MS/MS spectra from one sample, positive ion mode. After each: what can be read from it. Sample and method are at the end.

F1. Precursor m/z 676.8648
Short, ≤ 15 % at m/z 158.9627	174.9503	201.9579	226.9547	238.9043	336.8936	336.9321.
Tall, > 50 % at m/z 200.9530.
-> Reads as inorganic or metal-containing ion. This scan alone may not settle the call. Retention time: 12.3 min.

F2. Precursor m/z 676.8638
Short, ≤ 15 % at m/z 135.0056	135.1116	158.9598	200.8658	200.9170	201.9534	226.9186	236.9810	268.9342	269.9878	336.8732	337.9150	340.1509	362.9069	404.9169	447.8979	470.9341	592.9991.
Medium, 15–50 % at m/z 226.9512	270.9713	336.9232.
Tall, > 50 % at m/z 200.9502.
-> Reads as inorganic or metal-containing ion. Retention time: 12.1 min.

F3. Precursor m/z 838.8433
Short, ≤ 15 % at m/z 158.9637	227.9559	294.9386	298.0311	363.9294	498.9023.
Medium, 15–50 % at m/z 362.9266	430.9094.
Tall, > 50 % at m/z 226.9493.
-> Probably not a sample metabolite as such: salt cluster ion, C12H8O20F6Na11+. Retention time: 11.9 min.

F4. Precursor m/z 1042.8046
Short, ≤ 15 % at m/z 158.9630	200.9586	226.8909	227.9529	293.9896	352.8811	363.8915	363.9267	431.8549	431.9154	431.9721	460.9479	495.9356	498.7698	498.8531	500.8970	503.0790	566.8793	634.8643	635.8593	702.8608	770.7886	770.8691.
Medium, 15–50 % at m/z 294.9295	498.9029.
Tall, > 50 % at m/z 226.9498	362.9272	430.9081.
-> Probably not a sample metabolite as such: salt cluster ion, C15H13O28F3Na15+. Retention time: 11.6 min.

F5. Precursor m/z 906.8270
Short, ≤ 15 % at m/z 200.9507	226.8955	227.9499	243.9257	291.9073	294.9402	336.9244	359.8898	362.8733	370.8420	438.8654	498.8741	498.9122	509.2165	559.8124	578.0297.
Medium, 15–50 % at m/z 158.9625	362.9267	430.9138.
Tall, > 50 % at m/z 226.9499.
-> Probably not a sample metabolite as such: salt cluster ion, C13H13O26Na14+. This scan alone may not settle the call. Retention time: 12.2 min.

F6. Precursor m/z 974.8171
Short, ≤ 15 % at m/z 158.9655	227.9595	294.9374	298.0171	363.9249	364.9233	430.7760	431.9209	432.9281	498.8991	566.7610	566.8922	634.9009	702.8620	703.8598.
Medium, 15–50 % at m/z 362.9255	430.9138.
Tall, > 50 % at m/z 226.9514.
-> Probably not a sample metabolite as such: salt cluster ion, C14H14O28Na15+. Retention time: 12.0 min.

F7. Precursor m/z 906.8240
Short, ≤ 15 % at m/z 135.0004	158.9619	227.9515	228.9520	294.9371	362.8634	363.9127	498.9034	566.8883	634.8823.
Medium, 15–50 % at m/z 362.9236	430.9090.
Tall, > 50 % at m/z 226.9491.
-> Probably not a sample metabolite as such: salt cluster ion, C13H13O26Na14+. Retention time: 11.9 min.

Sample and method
Source given for the study: animalia
MS platform: maXis
Preparation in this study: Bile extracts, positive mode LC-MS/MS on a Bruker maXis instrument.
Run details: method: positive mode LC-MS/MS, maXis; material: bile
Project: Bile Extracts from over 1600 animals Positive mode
